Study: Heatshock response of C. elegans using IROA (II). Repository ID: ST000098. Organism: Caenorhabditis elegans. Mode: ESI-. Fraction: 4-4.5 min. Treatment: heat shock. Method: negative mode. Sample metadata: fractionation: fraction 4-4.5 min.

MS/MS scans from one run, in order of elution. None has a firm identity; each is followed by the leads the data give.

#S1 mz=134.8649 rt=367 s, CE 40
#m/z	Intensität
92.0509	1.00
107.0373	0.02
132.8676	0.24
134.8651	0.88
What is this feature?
Likely inorganic or metal-containing ion. A better scan would help confirm this.

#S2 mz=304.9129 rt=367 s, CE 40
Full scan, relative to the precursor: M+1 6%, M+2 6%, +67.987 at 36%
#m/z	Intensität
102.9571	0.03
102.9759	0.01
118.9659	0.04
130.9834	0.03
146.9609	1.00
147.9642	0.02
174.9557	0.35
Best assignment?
Likely inorganic or metal-containing ion.

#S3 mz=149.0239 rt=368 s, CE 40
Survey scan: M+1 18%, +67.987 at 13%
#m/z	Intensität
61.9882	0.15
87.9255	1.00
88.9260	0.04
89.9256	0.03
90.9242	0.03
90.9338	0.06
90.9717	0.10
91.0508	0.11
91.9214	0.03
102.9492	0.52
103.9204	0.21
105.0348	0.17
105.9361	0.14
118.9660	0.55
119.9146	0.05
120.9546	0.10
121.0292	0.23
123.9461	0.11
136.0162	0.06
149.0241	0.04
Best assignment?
Ion formula probably C8H5O3-. Some main peaks are unassigned, so the spectrum may be mixed.
